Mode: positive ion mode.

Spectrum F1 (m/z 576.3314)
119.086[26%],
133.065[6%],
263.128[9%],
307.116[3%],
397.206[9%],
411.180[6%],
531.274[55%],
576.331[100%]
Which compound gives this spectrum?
Tentative formulas, best first: C35H46NO6+, score 0.18. Precursor loses C2H7N to 531.274. Fragments with one fitting formula: 119.086 C9H11+. Retention 2.1 min.

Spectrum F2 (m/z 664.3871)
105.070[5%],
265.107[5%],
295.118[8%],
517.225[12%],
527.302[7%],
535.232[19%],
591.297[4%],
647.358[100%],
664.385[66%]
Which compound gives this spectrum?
Precursor loses NH3 to 647.358. Retention 2.1 min.

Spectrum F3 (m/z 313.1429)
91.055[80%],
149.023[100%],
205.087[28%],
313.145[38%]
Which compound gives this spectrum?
[M+H]+ of C19H20O4; probably Benzyl butyl phthalate, CCCCOC(=O)c1ccccc1C(=O)OCc1ccccc1 or a near isomer. Class: Benzene and substituted derivatives. Retention 2.2 min.
Possible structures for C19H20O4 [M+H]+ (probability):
  Benzyl butyl phthalate, CCCCOC(=O)c1ccccc1C(=O)OCc1ccccc1, p=0.45
  something else, p=0.55
Annotated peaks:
  m/z 91.055 C7H7+
  m/z 149.023 C8H5O3+
  m/z 205.087 C12H13O3+
  m/z 313.145 C19H21O4+ (precursor)

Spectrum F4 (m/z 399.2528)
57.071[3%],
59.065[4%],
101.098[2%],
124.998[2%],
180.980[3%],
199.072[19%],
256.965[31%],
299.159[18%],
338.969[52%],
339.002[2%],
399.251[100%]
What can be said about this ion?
Tentative composition C18H40O7P+. Retention 2.3 min.

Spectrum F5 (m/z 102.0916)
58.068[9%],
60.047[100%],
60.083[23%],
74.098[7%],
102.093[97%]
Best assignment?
Tentative composition C5H12NO+. Retention 2.3 min.

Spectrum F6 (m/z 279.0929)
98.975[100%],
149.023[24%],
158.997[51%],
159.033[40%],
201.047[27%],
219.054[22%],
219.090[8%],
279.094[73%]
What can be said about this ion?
Ion formula C18H16OP+; adduct and structure open. Much of the strong signal is not assigned to this ion. Retention 2.3 min.

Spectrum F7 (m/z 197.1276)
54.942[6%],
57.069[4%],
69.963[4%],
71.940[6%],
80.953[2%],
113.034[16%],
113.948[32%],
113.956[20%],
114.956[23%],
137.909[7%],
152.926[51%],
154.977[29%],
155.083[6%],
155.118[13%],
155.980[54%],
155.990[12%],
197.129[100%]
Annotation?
Tentative composition C10H17N2O2+. A better scan would help confirm this. Retention 2.3 min.

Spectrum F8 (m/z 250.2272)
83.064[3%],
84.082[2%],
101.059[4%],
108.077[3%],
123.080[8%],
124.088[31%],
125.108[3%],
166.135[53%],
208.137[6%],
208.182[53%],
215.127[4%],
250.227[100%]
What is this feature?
Precursor loses C3H6 to 208.182. Fragments with one fitting formula: 125.108 C7H13N2+. Retention 2.4 min.

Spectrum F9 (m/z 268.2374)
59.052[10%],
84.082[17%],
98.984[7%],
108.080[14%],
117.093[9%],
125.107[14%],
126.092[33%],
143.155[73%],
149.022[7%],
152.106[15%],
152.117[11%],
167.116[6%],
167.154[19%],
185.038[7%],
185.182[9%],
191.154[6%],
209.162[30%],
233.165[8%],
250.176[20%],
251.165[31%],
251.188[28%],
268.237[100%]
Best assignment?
Fragments with one fitting formula: 143.155 C8H19N2+, 84.082 C5H10N+. Often a marker: 84.082 (lysine or pipecolate immonium); isomers are possible. Retention 2.4 min.

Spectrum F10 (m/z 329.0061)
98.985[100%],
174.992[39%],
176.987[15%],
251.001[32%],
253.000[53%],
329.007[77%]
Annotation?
Tentative composition C9H19Cl3O4P+. What was isolated is the M+2 isotope of that ion. Retention 2.4 min.

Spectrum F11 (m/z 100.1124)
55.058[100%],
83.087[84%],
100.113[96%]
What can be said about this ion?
Ion formula C6H14N+; adduct and structure open. Retention 2.5 min.

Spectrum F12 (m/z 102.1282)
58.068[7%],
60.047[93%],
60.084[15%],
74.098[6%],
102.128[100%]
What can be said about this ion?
Tentative composition C6H16N+. Retention 2.5 min.

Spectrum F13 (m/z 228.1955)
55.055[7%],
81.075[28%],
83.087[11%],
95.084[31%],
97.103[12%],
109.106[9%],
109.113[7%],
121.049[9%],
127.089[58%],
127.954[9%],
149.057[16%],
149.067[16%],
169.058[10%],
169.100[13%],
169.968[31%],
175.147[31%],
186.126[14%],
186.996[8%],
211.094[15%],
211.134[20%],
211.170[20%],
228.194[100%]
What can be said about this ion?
Precursor loses NH3 to 211.170. Fragments with one fitting formula: 83.087 C6H11+, 55.055 C4H7+. Retention 2.5 min.

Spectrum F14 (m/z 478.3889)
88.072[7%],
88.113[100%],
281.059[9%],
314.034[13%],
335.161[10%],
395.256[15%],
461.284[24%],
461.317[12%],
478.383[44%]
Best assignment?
Tentative composition C29H52NO4+. Class: Steroids and steroid derivatives. Retention 2.5 min.
Annotated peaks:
  m/z 88.113 C5H14N+

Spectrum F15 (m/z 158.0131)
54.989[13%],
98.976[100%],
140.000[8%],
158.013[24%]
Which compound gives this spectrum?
Likely inorganic or metal-containing ion. Retention 2.5 min.

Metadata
Material: lipid standards
Run type: standard
Method: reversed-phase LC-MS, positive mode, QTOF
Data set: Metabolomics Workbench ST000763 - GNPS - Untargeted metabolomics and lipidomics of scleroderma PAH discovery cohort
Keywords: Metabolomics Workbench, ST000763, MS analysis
